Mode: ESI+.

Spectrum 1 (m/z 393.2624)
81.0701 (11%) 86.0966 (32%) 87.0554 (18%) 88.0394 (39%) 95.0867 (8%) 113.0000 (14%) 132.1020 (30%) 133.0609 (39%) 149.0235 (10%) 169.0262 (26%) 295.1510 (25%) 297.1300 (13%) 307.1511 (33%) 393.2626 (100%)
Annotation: By mass alone: 88.0394 C3H6NO2+, 87.0554 C3H7N2O+, 86.0966 C5H12N+, 81.0701 C6H9+. Often a marker: 86.0966 (leucine or isoleucine immonium); isomers are possible. Formula: undetermined. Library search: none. Retention 5.2 min.

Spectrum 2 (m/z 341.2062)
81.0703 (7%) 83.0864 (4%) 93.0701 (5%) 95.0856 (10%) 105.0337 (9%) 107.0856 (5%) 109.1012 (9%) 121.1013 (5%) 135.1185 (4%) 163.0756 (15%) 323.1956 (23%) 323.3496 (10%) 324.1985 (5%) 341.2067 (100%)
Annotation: C20H30NaO3+; most likely C20H30O3 as [M+Na]+. No structure assigned. Retention 5.2 min.
Peaks: 81.0703 C6H9+; 83.0864 C6H11+; 93.0701 C7H9+; 95.0856 C7H11+; 105.0337 C7H5O+; 107.0856 C8H11+; 109.1012 C8H13+; 121.1013 C9H13+; 163.0756 C10H11O2+; 341.2067 precursor

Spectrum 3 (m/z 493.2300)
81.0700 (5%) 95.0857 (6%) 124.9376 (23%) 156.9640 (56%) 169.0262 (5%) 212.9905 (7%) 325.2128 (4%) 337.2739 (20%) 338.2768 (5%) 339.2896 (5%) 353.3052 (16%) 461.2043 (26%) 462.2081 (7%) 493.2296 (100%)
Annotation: Precursor loses CH4O to 461.2043. By mass alone: 95.0857 C7H11+, 81.0700 C6H9+. Formula: undetermined. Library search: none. Retention 5.3 min.

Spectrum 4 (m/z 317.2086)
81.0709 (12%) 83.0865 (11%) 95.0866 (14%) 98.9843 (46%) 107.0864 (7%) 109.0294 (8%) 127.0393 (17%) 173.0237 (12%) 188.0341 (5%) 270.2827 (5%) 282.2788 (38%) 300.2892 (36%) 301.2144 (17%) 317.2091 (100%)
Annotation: Ion formula probably C18H30NaO3+. A better scan would help confirm this. Retention 5.2 min.

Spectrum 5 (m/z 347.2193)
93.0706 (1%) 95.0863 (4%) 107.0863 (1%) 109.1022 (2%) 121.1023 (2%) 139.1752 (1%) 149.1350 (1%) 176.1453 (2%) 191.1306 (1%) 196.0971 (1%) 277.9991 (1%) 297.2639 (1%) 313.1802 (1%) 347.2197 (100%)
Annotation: Composition C19H32NaO4+; not identified further. A better scan would help confirm this. Retention 5.1 min.

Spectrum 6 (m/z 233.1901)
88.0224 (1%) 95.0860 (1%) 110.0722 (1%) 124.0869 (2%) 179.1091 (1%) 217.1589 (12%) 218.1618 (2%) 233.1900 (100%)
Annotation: Ion formula probably C16H25O+. Retention 5.4 min.
Peaks: 95.0860 C7H11+; 217.1589 C15H21O+ (CH4 lost); 233.1900 precursor
Ranked candidates for C16H24O [M+H]+: 1-(3,5-ditert-butylphenyl)ethanone, CC(=O)c1cc(C(C)(C)C)cc(C(C)(C)C)c1 (0.16); something else (0.84)

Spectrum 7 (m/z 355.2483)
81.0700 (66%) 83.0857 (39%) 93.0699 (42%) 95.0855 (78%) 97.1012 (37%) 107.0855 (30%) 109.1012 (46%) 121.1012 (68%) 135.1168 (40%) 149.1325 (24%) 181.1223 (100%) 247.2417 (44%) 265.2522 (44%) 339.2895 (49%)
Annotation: C20H35O5+; most likely C20H34O5 as [M+H]+. No structure assigned. Retention 5.3 min.
Peaks: 81.0700 C6H9+; 83.0857 C6H11+; 93.0699 C7H9+; 95.0855 C7H11+; 97.1012 C7H13+; 107.0855 C8H11+; 109.1012 C8H13+; 121.1012 C9H13+; 135.1168 C10H15+; 149.1325 C11H17+; 181.1223 C11H17O2+; 247.2417 C18H31+; 265.2522 C18H33O+ (C2H2O4 lost)

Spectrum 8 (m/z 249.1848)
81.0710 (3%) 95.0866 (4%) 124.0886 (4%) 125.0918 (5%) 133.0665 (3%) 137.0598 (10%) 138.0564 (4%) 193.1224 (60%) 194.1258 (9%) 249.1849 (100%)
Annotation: Composition C16H25O2+; not identified further. A better scan would help confirm this. Retention 5.2 min.
Peaks: 137.0598 C8H9O2+; 193.1224 C12H17O2+ (C4H8 lost); 249.1849 precursor

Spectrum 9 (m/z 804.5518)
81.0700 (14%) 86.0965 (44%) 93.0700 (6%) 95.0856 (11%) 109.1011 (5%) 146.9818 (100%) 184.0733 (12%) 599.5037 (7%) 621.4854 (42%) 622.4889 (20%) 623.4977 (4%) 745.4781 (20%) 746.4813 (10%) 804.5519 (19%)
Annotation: Tentatively the lipid PC 36:4 (C44H80NO8P, [M+Na]+). Retention 5.4 min.
Peaks: 81.0700 C6H9+; 86.0965 C5H12N+; 93.0700 C7H9+; 95.0856 C7H11+; 109.1011 C8H13+; 146.9818 C2H5NaO4P+; 745.4781 C41H71NaO8P+ (C3H9N lost); 804.5519 precursor

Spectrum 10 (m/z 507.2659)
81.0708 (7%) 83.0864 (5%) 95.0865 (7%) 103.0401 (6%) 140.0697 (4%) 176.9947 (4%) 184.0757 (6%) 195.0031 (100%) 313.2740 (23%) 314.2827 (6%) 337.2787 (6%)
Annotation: Probably LPG 16:0, C22H45O9P, as [M+Na]+. Retention 5.1 min.
Peaks: 81.0708 C6H9+; 83.0864 C6H11+; 95.0865 C7H11+; 195.0031 C3H9NaO6P+; 313.2740 C19H37O3+

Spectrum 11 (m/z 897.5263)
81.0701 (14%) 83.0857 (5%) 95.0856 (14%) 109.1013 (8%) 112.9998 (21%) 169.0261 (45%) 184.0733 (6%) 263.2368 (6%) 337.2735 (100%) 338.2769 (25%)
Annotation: C44H83O14P2+; most likely C22H41O7P as [2M+H]+. No structure assigned. This ion alone may not settle the call. Retention 5.3 min.
Peaks: 81.0701 C6H9+; 83.0857 C6H11+; 95.0856 C7H11+; 109.1013 C8H13+; 112.9998 CH6O4P+; 169.0261 C4H10O5P+; 263.2368 C18H31O+; 337.2735 C21H37O3+

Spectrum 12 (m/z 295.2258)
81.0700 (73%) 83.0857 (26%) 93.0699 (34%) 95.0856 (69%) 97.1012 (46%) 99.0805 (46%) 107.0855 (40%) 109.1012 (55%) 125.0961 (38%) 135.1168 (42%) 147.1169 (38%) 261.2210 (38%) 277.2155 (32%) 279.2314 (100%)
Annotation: Composition C18H31O3+; not identified further. Retention 5.4 min.
Peaks: 81.0700 C6H9+; 83.0857 C6H11+; 93.0699 C7H9+; 95.0856 C7H11+; 97.1012 C7H13+; 99.0805 C6H11O+; 107.0855 C8H11+; 109.1012 C8H13+; 125.0961 C8H13O+; 135.1168 C10H15+; 147.1169 C11H15+; 277.2155 C18H29O2+ (H2O lost)

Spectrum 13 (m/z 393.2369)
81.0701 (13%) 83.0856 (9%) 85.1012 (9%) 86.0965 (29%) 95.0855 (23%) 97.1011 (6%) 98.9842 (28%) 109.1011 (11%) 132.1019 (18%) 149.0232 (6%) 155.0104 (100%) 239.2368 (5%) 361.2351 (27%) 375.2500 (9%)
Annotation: By mass alone: 109.1011 C8H13+, 97.1011 C7H13+, 95.0855 C7H11+, 86.0965 C5H12N+, 85.1012 C6H13+, 83.0856 C6H11+, 81.0701 C6H9+. Often a marker: 86.0965 (leucine or isoleucine immonium); isomers are possible. Formula: undetermined. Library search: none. Retention 5.3 min.

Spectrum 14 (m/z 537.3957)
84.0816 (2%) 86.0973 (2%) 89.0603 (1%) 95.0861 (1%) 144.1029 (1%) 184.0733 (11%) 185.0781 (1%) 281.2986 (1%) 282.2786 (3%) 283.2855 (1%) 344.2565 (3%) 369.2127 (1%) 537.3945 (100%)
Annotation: By mass alone: 144.1029 C7H14NO2+, 89.0603 C4H9O2+, 86.0973 C5H12N+, 84.0816 C5H10N+. Often a marker: 84.0816 (lysine or pipecolate immonium); isomers are possible. Formula: undetermined. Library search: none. Retention 5.3 min.

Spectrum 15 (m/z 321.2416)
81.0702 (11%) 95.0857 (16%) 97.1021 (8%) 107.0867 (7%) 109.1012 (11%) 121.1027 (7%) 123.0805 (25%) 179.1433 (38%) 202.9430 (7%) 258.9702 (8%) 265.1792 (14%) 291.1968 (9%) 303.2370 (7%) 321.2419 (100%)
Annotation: C20H33O3+; most likely C20H32O3 as [M+H]+. No structure assigned. Retention 5.2 min.
Peaks: 81.0702 C6H9+; 95.0857 C7H11+; 97.1021 C7H13+; 109.1012 C8H13+; 123.0805 C8H11O+; 179.1433 C12H19O+; 265.1792 C16H25O3+ (C4H8 lost); 291.1968 C18H27O3+ (C2H6 lost); 321.2419 precursor

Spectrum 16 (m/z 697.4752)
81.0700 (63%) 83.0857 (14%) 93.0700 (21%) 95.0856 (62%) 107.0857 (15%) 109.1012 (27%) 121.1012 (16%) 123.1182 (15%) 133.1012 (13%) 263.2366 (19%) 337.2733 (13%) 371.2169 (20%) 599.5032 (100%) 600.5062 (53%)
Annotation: Tentatively the lipid PA 36:4 (C39H69O8P, [M+H]+). Retention 5.3 min.
Peaks: 81.0700 C6H9+; 83.0857 C6H11+; 93.0700 C7H9+; 95.0856 C7H11+; 107.0857 C8H11+; 109.1012 C8H13+; 121.1012 C9H13+; 133.1012 C10H13+; 263.2366 C18H31O+; 337.2733 C21H37O3+; 599.5032 C39H67O4+ (H3PO4 lost)

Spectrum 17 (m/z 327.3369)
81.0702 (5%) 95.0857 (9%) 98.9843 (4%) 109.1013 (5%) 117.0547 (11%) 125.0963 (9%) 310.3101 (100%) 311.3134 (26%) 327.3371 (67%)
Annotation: C20H43N2O+; most likely C20H42N2O as [M+H]+. No structure assigned. Likely class: Fatty Acyls. Retention 5.2 min.
Peaks: 81.0702 C6H9+; 95.0857 C7H11+; 109.1013 C8H13+; 125.0963 C8H13O+; 310.3101 C20H40NO+ (NH3 lost); 327.3371 precursor
Ranked candidates for C20H42N2O [M+H]+: palmitoylputrescine, CCCCCCCCCCCCCCCC(=O)NCCCCN (0.30); N-(2-aminoethyl)octadecanamide, CCCCCCCCCCCCCCCCCC(=O)NCCN (0.04); something else (0.66)

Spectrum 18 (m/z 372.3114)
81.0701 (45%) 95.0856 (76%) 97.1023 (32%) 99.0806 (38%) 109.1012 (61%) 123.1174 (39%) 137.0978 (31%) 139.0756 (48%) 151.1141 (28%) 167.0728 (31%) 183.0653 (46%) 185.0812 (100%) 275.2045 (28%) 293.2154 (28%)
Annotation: Composition C21H42NO4+; not identified further. Retention 5.2 min.

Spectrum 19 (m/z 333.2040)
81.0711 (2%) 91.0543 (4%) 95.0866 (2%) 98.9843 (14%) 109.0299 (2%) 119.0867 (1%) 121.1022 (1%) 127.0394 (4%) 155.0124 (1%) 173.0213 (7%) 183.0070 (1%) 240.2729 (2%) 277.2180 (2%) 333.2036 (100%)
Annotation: Ion formula probably C18H30NaO4+. Retention 5.1 min.
Peaks: 91.0543 C7H7+; 121.1022 C9H13+; 127.0394 C6H7O3+; 333.2036 precursor

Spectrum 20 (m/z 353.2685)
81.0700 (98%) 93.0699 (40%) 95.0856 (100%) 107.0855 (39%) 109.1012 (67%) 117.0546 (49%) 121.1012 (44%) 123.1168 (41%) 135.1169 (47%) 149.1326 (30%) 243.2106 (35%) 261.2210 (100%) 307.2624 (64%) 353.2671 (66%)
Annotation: Tentatively the lipid MG 18:3 (C21H36O4, [M+H]+). Retention 5.4 min.
Peaks: 81.0700 C6H9+; 93.0699 C7H9+; 95.0856 C7H11+; 107.0855 C8H11+; 109.1012 C8H13+; 117.0546 C5H9O3+; 121.1012 C9H13+; 123.1168 C9H15+; 135.1169 C10H15+; 149.1326 C11H17+; 243.2106 C18H27+; 261.2210 C18H29O+ (C3H8O3 lost); 307.2624 C20H35O2+ (CH2O2 lost); 353.2671 precursor

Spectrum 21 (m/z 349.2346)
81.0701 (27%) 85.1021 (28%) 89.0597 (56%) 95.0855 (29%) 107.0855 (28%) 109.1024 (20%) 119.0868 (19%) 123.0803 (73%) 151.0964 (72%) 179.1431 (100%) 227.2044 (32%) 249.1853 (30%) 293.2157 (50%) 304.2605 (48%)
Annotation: By mass alone: 107.0855 C8H11+, 95.0855 C7H11+, 89.0597 C4H9O2+, 85.1021 C6H13+, 81.0701 C6H9+. Often a marker: 89.0597 (polyethylene glycol unit); isomers are possible. Formula: undetermined. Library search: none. Retention 5.4 min.

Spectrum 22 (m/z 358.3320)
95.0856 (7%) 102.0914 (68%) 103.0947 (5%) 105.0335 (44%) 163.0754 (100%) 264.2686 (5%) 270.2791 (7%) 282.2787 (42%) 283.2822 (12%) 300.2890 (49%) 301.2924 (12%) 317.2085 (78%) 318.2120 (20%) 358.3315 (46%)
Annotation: C21H44NO3+; most likely C21H43NO3 as [M+H]+. No structure assigned. Retention 5.3 min.

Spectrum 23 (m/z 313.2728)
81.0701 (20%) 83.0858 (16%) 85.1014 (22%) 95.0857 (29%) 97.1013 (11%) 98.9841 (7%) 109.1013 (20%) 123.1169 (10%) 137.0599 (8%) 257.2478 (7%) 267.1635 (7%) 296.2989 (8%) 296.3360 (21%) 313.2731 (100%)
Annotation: Tentatively the lipid MG 16:0 (C19H38O4, [M+H-H2O]+). Retention 5.1 min.
Peaks: 81.0701 C6H9+; 83.0858 C6H11+; 85.1014 C6H13+; 95.0857 C7H11+; 97.1013 C7H13+; 109.1013 C8H13+; 123.1169 C9H15+; 257.2478 C16H33O2+ (C3H4O lost); 313.2731 precursor

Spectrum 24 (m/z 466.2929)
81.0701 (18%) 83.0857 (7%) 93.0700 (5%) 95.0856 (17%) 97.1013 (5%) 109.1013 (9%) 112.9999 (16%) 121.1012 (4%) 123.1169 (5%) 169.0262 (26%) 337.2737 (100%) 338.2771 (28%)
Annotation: [M+NH4]+ of C22H41O7P; a weak lead is CCCCCC=CCC=CCCCCCCCC(=O)OCC(O)COP(=O)(O)OC or something close to it. Likely class: Glycerophospholipids. Retention 5.2 min.
Peaks: 81.0701 C6H9+; 83.0857 C6H11+; 93.0700 C7H9+; 95.0856 C7H11+; 97.1013 C7H13+; 109.1013 C8H13+; 112.9999 CH6O4P+; 121.1012 C9H13+; 123.1169 C9H15+; 169.0262 C4H10O5P+; 337.2737 C21H37O3+
Ranked candidates for C22H41O7P [M+NH4]+: CCCCCC=CCC=CCCCCCCCC(=O)OCC(O)COP(=O)(O)OC (0.52); CCCCCC=CCC=CCCCCCCCC(=O)OC(CO)COP(=O)(O)OC (in silico) (0.04); something else (0.44)

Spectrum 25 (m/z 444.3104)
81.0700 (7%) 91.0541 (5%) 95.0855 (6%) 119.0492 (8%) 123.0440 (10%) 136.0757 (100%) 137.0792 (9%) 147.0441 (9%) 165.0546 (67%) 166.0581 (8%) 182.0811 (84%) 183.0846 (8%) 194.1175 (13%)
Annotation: Tentatively the lipid FA 18:2 amide of tyrosine (C27H41NO4, [M+H]+). Retention 5.4 min.
Peaks: 81.0700 C6H9+; 91.0541 C7H7+; 95.0855 C7H11+; 119.0492 C8H7O+; 123.0440 C7H7O2+; 136.0757 C8H10NO+; 147.0441 C9H7O2+; 165.0546 C9H9O3+; 182.0811 C9H12NO3+; 194.1175 C11H16NO2+

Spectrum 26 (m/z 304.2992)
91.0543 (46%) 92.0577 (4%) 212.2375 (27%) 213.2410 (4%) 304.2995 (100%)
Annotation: [M]+ of C21H38N; probably Benzododecinium, CCCCCCCCCCCC[N+](C)(C)Cc1ccccc1 or a near isomer. Likely class: Benzene and substituted derivatives. Retention 5.2 min.
Peaks: 91.0543 C7H7+; 212.2375 C14H30N+ (C7H8 lost); 304.2995 precursor
Ranked candidates for C21H38N [M]+: Benzododecinium, CCCCCCCCCCCC[N+](C)(C)Cc1ccccc1 (0.80); something else (0.20)

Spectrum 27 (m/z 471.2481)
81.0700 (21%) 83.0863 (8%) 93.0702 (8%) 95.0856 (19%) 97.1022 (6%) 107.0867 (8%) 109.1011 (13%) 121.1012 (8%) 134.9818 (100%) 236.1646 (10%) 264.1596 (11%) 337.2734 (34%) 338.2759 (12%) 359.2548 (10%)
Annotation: By mass alone: 121.1012 C9H13+, 109.1011 C8H13+, 97.1022 C7H13+, 95.0856 C7H11+, 93.0702 C7H9+, 83.0863 C6H11+, 81.0700 C6H9+. Formula: undetermined. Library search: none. Retention 5.4 min.

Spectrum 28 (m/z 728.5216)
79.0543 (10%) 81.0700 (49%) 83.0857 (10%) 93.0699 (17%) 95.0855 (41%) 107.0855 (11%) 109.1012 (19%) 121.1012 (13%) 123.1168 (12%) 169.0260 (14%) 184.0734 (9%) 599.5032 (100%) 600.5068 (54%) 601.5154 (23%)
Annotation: [M+NH4]+ of C40H71O8P; probably CCCCCC=CCC=CCCCCCCCC(=O)OCC(COP(=O)(O)OC)OC(=O)CCCCCCCC=CCC=CCCCCC or a near isomer. Retention 5.3 min.
Peaks: 79.0543 C6H7+; 81.0700 C6H9+; 83.0857 C6H11+; 93.0699 C7H9+; 95.0855 C7H11+; 107.0855 C8H11+; 109.1012 C8H13+; 121.1012 C9H13+; 123.1168 C9H15+; 169.0260 C4H10O5P+; 184.0734 C5H15NO4P+; 599.5032 C39H67O4+
Ranked candidates for C40H71O8P [M+NH4]+: CCCCCC=CCC=CCCCCCCCC(=O)OCC(COP(=O)(O)OC)OC(=O)CCCCCCCC=CCC=CCCCCC (0.72); CCC=CCC=CCC=CCCCCCCCCCC(=O)OC(COC(=O)CCCCCCCC=CCCCCCC)COP(=O)(O)OC (0.03); something else (0.25)

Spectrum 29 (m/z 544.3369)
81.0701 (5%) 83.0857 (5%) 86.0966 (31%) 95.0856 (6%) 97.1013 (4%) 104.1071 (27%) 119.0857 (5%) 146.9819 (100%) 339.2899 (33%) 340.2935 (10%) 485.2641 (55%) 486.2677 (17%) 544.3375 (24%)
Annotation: Probably LPC 18:1, C26H52NO7P, as [M+Na]+. Retention 5.2 min.
Peaks: 81.0701 C6H9+; 83.0857 C6H11+; 86.0966 C5H12N+; 95.0856 C7H11+; 97.1013 C7H13+; 104.1071 C5H14NO+; 119.0857 C9H11+; 146.9819 C2H5NaO4P+; 339.2899 C21H39O3+; 485.2641 C23H43NaO7P+ (C3H9N lost); 544.3375 precursor

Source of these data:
Species: Zea mays with Bacillus subtilis
Instrument: Q-Exactive
Preparation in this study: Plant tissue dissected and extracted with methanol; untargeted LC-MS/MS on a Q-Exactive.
Treatment: Bacillus subtilis inoculation
Extract: methanol
Material: corn plant tissue
Data set: Corn-Bacillus Interaction V
Tags: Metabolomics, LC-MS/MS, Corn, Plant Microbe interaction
